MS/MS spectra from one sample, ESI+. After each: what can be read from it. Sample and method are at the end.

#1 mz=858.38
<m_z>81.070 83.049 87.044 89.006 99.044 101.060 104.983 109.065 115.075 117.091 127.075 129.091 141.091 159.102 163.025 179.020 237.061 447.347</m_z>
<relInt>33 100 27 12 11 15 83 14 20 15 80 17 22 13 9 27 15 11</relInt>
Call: By mass alone: 159.102 C8H15O3+, 127.075 C7H11O2+, 115.075 C6H11O2+, 109.065 C7H9O+, 101.060 C5H9O2+, 99.044 C5H7O2+, 87.044 C4H7O2+, 83.049 C5H7O+, 81.070 C6H9+. Observed at 9.5 min.

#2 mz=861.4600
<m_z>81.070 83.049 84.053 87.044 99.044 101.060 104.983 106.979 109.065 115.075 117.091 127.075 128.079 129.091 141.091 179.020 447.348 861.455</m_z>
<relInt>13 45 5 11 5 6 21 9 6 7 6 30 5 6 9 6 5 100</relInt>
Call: By mass alone: 141.091 C8H13O2+, 129.091 C7H13O2+, 127.075 C7H11O2+, 115.075 C6H11O2+, 109.065 C7H9O+, 101.060 C5H9O2+, 99.044 C5H7O2+, 87.044 C4H7O2+, 83.049 C5H7O+, 81.070 C6H9+. Observed at 9.6 min.

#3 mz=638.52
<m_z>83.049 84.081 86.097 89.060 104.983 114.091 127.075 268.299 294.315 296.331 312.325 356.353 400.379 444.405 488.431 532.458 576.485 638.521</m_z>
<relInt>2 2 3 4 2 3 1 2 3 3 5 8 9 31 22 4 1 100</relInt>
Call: By mass alone: 114.091 C6H12NO+, 89.060 C4H9O2+, 86.097 C5H12N+, 84.081 C5H10N+, 83.049 C5H7O+. Observed at 10.1 min.

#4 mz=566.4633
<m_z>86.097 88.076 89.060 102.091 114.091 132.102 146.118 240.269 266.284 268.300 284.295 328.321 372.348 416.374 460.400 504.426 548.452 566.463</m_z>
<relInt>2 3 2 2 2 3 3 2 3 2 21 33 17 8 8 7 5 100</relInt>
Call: By mass alone: 146.118 C7H16NO2+, 132.102 C6H14NO2+, 102.091 C5H12NO+, 89.060 C4H9O2+, 88.076 C4H10NO+, 86.097 C5H12N+. Observed at 9.7 min.

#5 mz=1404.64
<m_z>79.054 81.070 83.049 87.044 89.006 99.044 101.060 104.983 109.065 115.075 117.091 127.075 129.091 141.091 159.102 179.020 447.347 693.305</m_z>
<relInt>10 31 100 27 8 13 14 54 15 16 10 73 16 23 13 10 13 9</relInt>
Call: By mass alone: 141.091 C8H13O2+, 129.091 C7H13O2+, 127.075 C7H11O2+, 117.091 C6H13O2+, 109.065 C7H9O+, 101.060 C5H9O2+, 99.044 C5H7O2+, 87.044 C4H7O2+, 83.049 C5H7O+, 81.070 C6H9+, 79.054 C6H7+. Observed at 9.9 min.

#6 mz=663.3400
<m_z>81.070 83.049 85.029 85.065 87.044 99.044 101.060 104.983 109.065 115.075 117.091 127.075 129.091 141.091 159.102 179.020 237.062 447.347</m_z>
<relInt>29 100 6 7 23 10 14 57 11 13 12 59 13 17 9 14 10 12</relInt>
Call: By mass alone: 159.102 C8H15O3+, 141.091 C8H13O2+, 129.091 C7H13O2+, 127.075 C7H11O2+, 117.091 C6H13O2+, 115.075 C6H11O2+, 109.065 C7H9O+, 101.060 C5H9O2+, 99.044 C5H7O2+, 87.044 C4H7O2+, 85.065 C5H9O+, 85.029 C4H5O2+, 83.049 C5H7O+, 81.070 C6H9+. Observed at 9.6 min.

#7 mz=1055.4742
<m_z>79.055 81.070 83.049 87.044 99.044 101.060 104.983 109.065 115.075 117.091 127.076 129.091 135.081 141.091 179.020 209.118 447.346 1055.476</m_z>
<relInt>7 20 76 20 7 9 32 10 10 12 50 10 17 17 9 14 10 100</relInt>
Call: By mass alone: 141.091 C8H13O2+, 135.081 C9H11O+, 129.091 C7H13O2+, 127.076 C7H11O2+, 109.065 C7H9O+, 101.060 C5H9O2+, 99.044 C5H7O2+, 87.044 C4H7O2+, 83.049 C5H7O+, 81.070 C6H9+, 79.055 C6H7+. Observed at 9.5 min.

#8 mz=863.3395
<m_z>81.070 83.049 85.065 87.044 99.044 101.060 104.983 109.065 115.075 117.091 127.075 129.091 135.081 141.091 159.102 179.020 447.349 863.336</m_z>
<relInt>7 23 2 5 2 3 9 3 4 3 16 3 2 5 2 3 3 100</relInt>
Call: By mass alone: 159.102 C8H15O3+, 135.081 C9H11O+, 127.075 C7H11O2+, 115.075 C6H11O2+, 109.065 C7H9O+, 101.060 C5H9O2+, 99.044 C5H7O2+, 87.044 C4H7O2+, 85.065 C5H9O+, 83.049 C5H7O+, 81.070 C6H9+. Observed at 9.5 min.

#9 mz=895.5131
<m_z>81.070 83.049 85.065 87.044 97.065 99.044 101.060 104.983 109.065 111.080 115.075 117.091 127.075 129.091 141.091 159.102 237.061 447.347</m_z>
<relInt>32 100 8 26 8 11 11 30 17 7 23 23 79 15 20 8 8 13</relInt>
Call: By mass alone: 159.102 C8H15O3+, 141.091 C8H13O2+, 127.075 C7H11O2+, 117.091 C6H13O2+, 115.075 C6H11O2+, 109.065 C7H9O+, 101.060 C5H9O2+, 99.044 C5H7O2+, 97.065 C6H9O+, 87.044 C4H7O2+, 85.065 C5H9O+, 83.049 C5H7O+, 81.070 C6H9+. Observed at 9.8 min.

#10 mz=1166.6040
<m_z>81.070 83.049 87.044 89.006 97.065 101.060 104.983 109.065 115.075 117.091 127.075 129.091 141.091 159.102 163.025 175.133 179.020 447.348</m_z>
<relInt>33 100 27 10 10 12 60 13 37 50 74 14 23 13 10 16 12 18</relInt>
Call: By mass alone: 159.102 C8H15O3+, 141.091 C8H13O2+, 129.091 C7H13O2+, 127.075 C7H11O2+, 117.091 C6H13O2+, 115.075 C6H11O2+, 101.060 C5H9O2+, 97.065 C6H9O+, 87.044 C4H7O2+, 83.049 C5H7O+, 81.070 C6H9+. Observed at 9.8 min.

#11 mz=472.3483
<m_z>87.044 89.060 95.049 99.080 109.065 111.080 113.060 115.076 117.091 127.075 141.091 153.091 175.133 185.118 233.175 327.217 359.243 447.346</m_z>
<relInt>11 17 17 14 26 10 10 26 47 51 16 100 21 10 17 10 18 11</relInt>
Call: By mass alone: 141.091 C8H13O2+, 127.075 C7H11O2+, 117.091 C6H13O2+, 115.076 C6H11O2+, 113.060 C6H9O2+, 111.080 C7H11O+, 109.065 C7H9O+, 95.049 C6H7O+, 89.060 C4H9O2+, 87.044 C4H7O2+. Possible markers: 89.060 (polyethylene glycol unit). Observed at 9.8 min.

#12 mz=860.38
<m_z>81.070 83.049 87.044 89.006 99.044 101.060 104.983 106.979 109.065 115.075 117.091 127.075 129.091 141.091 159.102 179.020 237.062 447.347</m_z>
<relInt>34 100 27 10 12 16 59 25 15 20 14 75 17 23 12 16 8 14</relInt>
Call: By mass alone: 159.102 C8H15O3+, 141.091 C8H13O2+, 127.075 C7H11O2+, 117.091 C6H13O2+, 115.075 C6H11O2+, 109.065 C7H9O+, 101.060 C5H9O2+, 99.044 C5H7O2+, 87.044 C4H7O2+, 83.049 C5H7O+, 81.070 C6H9+. Observed at 9.5 min.

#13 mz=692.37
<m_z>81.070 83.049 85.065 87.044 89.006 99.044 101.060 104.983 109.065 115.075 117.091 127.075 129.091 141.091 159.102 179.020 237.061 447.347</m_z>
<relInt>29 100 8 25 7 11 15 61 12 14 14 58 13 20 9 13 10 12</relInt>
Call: By mass alone: 159.102 C8H15O3+, 129.091 C7H13O2+, 127.075 C7H11O2+, 117.091 C6H13O2+, 115.075 C6H11O2+, 109.065 C7H9O+, 101.060 C5H9O2+, 99.044 C5H7O2+, 87.044 C4H7O2+, 85.065 C5H9O+, 83.049 C5H7O+, 81.070 C6H9+. Observed at 9.8 min.

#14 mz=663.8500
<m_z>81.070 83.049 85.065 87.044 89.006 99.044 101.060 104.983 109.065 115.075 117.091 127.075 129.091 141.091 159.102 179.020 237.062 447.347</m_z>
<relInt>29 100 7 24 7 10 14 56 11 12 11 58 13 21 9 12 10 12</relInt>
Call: By mass alone: 159.102 C8H15O3+, 141.091 C8H13O2+, 129.091 C7H13O2+, 127.075 C7H11O2+, 117.091 C6H13O2+, 115.075 C6H11O2+, 109.065 C7H9O+, 101.060 C5H9O2+, 99.044 C5H7O2+, 87.044 C4H7O2+, 85.065 C5H9O+, 83.049 C5H7O+, 81.070 C6H9+. Observed at 9.7 min.

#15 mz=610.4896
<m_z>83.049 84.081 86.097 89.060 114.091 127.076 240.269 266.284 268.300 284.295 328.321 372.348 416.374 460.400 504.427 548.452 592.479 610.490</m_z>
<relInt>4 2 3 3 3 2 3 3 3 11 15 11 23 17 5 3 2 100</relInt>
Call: By mass alone: 127.076 C7H11O2+, 114.091 C6H12NO+, 89.060 C4H9O2+, 86.097 C5H12N+, 84.081 C5H10N+, 83.049 C5H7O+. Observed at 9.7 min.

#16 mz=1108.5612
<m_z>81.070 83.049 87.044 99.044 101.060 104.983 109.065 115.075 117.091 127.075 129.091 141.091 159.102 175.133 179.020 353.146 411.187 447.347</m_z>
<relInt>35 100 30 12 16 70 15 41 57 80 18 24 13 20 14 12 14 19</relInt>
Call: By mass alone: 159.102 C8H15O3+, 141.091 C8H13O2+, 127.075 C7H11O2+, 117.091 C6H13O2+, 115.075 C6H11O2+, 109.065 C7H9O+, 101.060 C5H9O2+, 99.044 C5H7O2+, 87.044 C4H7O2+, 83.049 C5H7O+, 81.070 C6H9+. Observed at 9.6 min.

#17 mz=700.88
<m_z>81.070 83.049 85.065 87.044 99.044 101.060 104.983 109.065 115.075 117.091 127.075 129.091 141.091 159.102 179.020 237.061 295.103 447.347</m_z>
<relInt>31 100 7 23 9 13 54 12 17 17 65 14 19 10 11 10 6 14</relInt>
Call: By mass alone: 159.102 C8H15O3+, 141.091 C8H13O2+, 129.091 C7H13O2+, 127.075 C7H11O2+, 117.091 C6H13O2+, 115.075 C6H11O2+, 109.065 C7H9O+, 101.060 C5H9O2+, 99.044 C5H7O2+, 87.044 C4H7O2+, 85.065 C5H9O+, 83.049 C5H7O+, 81.070 C6H9+. Observed at 9.8 min.

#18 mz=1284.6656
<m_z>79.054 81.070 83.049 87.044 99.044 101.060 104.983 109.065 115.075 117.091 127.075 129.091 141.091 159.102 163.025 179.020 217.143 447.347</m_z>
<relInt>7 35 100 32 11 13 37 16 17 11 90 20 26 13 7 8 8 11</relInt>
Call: By mass alone: 129.091 C7H13O2+, 127.075 C7H11O2+, 117.091 C6H13O2+, 115.075 C6H11O2+, 109.065 C7H9O+, 101.060 C5H9O2+, 87.044 C4H7O2+, 83.049 C5H7O+, 81.070 C6H9+, 79.054 C6H7+. Observed at 9.6 min.

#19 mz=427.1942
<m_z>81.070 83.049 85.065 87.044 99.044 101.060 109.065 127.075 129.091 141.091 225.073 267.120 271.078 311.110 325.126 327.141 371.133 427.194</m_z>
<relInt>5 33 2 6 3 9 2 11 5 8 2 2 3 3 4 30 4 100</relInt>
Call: By mass alone: 141.091 C8H13O2+, 129.091 C7H13O2+, 127.075 C7H11O2+, 109.065 C7H9O+, 101.060 C5H9O2+, 87.044 C4H7O2+, 85.065 C5H9O+, 83.049 C5H7O+, 81.070 C6H9+. Observed at 10.0 min.

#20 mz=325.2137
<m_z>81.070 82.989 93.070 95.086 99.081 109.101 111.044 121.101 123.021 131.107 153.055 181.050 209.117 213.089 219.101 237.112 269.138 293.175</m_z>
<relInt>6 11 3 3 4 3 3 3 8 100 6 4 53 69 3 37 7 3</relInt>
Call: By mass alone: 153.055 C8H9O3+, 131.107 C7H15O2+, 81.070 C6H9+. Observed at 10.1 min.

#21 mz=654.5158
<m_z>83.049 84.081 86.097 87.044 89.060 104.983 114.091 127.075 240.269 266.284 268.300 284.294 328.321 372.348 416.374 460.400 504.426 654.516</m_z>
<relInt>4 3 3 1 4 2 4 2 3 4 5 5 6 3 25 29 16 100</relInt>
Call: By mass alone: 127.075 C7H11O2+, 114.091 C6H12NO+, 89.060 C4H9O2+, 87.044 C4H7O2+, 86.097 C5H12N+, 84.081 C5H10N+, 83.049 C5H7O+. Possible markers: 89.060 (polyethylene glycol unit). Observed at 9.7 min.

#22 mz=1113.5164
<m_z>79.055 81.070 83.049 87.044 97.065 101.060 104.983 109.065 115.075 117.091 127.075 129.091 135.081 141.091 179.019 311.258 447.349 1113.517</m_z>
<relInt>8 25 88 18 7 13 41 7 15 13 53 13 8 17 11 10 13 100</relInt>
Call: By mass alone: 141.091 C8H13O2+, 135.081 C9H11O+, 129.091 C7H13O2+, 127.075 C7H11O2+, 117.091 C6H13O2+, 115.075 C6H11O2+, 109.065 C7H9O+, 101.060 C5H9O2+, 97.065 C6H9O+, 87.044 C4H7O2+, 83.049 C5H7O+, 81.070 C6H9+, 79.055 C6H7+. Observed at 9.7 min.

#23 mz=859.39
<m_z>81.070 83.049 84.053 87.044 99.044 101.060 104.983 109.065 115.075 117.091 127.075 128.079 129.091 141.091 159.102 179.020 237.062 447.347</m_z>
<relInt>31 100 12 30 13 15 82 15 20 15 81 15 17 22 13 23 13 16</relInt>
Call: By mass alone: 159.102 C8H15O3+, 141.091 C8H13O2+, 129.091 C7H13O2+, 127.075 C7H11O2+, 117.091 C6H13O2+, 115.075 C6H11O2+, 109.065 C7H9O+, 101.060 C5H9O2+, 99.044 C5H7O2+, 87.044 C4H7O2+, 83.049 C5H7O+, 81.070 C6H9+. Observed at 9.5 min.

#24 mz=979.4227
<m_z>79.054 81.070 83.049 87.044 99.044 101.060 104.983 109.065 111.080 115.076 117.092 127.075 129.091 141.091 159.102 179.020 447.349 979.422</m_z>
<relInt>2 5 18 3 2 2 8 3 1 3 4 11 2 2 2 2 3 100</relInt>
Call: By mass alone: 159.102 C8H15O3+, 141.091 C8H13O2+, 129.091 C7H13O2+, 127.075 C7H11O2+, 117.092 C6H13O2+, 115.076 C6H11O2+, 111.080 C7H11O+, 109.065 C7H9O+, 101.060 C5H9O2+, 99.044 C5H7O2+, 87.044 C4H7O2+, 83.049 C5H7O+, 81.070 C6H9+, 79.054 C6H7+. Observed at 10.1 min.

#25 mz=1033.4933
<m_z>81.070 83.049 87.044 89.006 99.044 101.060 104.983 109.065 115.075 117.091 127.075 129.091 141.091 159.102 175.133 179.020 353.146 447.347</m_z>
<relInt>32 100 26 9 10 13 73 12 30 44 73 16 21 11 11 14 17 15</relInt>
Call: By mass alone: 159.102 C8H15O3+, 129.091 C7H13O2+, 127.075 C7H11O2+, 117.091 C6H13O2+, 115.075 C6H11O2+, 109.065 C7H9O+, 101.060 C5H9O2+, 87.044 C4H7O2+, 83.049 C5H7O+, 81.070 C6H9+. Observed at 9.4 min.

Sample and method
Source given for the study: environmental samples
Acquired on: Q Exactive
Preparation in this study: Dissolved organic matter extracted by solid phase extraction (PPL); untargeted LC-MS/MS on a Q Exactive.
Sample metadata: material: coral reef dissolved organic matter (PPL extract); extract: solid phase extraction PPL; setting: coral reef incubation experiment
Dataset: Coral reef DOM - REACTOME Hawaii 2017
